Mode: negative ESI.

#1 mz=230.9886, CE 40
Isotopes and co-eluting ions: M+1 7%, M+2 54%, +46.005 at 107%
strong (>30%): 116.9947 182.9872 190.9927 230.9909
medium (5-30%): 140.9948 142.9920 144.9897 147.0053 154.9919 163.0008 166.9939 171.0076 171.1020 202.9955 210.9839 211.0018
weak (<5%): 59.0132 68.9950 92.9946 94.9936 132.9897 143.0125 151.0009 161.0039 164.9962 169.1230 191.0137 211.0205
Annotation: Unknown. Elutes at 5.7 min.

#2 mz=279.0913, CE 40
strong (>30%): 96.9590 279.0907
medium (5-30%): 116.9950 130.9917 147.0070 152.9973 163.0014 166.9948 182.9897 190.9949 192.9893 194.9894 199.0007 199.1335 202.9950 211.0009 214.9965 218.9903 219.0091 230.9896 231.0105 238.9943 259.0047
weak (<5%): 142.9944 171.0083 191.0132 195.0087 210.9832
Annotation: Tentative formulas, best first: C11H19O6S- (17% of fragment height). The spectrum may be mixed. Elutes at 5.7 min.

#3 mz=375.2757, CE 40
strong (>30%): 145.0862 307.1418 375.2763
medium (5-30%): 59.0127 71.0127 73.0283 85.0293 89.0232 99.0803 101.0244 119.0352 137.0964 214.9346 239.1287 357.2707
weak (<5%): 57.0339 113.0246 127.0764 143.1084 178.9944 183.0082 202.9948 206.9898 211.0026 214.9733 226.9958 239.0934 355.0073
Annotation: No confident match or formula. The spectrum may be mixed. Elutes at 5.7 min.

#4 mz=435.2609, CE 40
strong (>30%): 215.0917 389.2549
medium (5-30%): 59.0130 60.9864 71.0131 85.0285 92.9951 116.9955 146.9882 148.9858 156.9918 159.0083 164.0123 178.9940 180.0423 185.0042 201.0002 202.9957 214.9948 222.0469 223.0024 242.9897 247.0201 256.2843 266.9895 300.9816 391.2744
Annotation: Unassigned. The spectrum may be mixed. Elutes at 5.7 min.

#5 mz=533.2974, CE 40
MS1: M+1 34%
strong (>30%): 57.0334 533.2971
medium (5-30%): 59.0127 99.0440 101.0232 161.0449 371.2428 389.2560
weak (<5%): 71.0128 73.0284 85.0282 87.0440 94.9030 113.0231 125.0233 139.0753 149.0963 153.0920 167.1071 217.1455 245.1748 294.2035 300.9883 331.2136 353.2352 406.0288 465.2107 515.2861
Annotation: Losses from the precursor: C6H10O5 to 371.2428. Tentative formulas, best first: C27H41N4O7- (93% of fragment height). Elutes at 5.8 min.

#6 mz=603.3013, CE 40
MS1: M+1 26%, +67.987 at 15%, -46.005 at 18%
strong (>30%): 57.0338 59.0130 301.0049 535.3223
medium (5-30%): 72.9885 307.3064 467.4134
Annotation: No confident match or formula. Elutes at 5.7 min.

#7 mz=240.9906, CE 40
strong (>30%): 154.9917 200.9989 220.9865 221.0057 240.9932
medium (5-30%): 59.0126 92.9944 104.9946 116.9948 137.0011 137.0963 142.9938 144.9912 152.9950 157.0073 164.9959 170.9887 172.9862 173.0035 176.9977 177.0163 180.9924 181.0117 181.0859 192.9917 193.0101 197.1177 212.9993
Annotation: Unknown. The spectrum may be mixed. Elutes at 5.7 min.

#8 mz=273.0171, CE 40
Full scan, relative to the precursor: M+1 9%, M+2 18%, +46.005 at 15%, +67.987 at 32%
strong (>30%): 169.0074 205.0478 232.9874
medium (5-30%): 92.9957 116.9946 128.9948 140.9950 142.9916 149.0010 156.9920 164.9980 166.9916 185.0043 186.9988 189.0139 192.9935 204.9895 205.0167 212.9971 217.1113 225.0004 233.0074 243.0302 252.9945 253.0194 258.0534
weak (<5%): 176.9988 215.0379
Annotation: Best ion formula, uncertain: C11H10ClO6-. This ion alone may not settle the call. Elutes at 5.7 min.

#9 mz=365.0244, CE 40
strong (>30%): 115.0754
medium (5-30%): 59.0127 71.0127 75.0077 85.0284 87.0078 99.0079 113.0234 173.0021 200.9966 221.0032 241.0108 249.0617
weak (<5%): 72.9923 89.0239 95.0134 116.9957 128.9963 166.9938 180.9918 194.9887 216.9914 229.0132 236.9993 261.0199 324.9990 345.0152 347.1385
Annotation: Not annotated. The spectrum may be mixed. Elutes at 5.8 min.

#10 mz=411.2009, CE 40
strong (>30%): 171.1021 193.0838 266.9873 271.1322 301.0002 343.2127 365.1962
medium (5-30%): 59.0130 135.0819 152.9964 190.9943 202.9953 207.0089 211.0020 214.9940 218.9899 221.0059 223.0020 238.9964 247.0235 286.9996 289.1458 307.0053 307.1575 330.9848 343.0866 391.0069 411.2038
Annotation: Best ion formula, uncertain: C19H32NaO8-. This ion alone may not settle the call. The spectrum may be mixed. Elutes at 5.8 min.

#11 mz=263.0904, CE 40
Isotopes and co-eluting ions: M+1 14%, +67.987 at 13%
strong (>30%): 151.1118 195.1020 263.0902 [C14H15O5- precursor]
medium (5-30%): 95.0490 [C6H7O-] 128.9948 135.0804 [C9H11O-] 166.9916 178.9945 193.0498 [C10H9O4- loss of C4H6O] 194.9894 195.0726 202.9958 214.9959 222.9846 223.0030 242.9911 243.0154
weak (<5%): 116.9946 149.0963 [C10H13O-] 156.9898 159.0055 179.0140 195.0077 215.9581
Annotation: Best ion formula, uncertain: C14H15O5-. Estimated probability 0.74. Elutes at 5.7 min.

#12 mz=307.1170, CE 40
strong (>30%): 59.0127 [C2H3O2-] 137.0963 [C9H13O-] 145.0861 [C7H13O3-] 239.1289
medium (5-30%): 71.0127 [C3H3O2-] 89.0233 [C3H5O3-] 99.0805 [C6H11O-] 101.0233 [C4H5O3-] 113.0234 [C5H5O3-] 119.0340 [C4H7O4-] 127.0755 [C7H11O2-] 152.9961 182.9875 266.9846 286.9960
weak (<5%): 85.0283 102.9559 111.0054 116.9950 128.9959 141.0912 154.9917 187.0975 190.9929 202.9940 218.9870 223.0001 238.9948
Annotation: Likely formula C13H20O4 ([M-H+HCOONa]-, ion C14H20NaO6-). This ion alone may not settle the call. Estimated probability 0.86. The spectrum may be mixed. Elutes at 5.7 min.

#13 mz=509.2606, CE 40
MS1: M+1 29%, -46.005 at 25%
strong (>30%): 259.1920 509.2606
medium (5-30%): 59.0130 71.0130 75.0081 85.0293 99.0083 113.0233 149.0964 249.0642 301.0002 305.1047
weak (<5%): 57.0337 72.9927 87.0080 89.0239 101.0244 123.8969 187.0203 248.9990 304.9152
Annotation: Not annotated. Elutes at 5.8 min.

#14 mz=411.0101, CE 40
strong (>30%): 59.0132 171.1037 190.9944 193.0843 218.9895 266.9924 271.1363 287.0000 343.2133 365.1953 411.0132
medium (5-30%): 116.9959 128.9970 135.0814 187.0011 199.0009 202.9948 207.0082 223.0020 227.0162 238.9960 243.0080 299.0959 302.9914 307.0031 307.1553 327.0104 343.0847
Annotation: Unassigned. The spectrum may be mixed. Elutes at 5.8 min.

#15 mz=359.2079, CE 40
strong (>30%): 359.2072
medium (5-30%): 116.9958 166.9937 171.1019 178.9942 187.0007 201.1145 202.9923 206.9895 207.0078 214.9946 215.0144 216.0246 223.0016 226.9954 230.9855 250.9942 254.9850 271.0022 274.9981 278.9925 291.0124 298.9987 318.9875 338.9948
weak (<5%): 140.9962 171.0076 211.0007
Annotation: Unknown. The spectrum may be mixed. Elutes at 5.8 min.

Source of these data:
Sample origin: Triticum aestivum
Instrument: Thermo Q Exactive HF-X Orbitrap
Strain: Zhengmai 7698
Extract: 80% methanol
Method: negative polarity, C18
Material: grain
Run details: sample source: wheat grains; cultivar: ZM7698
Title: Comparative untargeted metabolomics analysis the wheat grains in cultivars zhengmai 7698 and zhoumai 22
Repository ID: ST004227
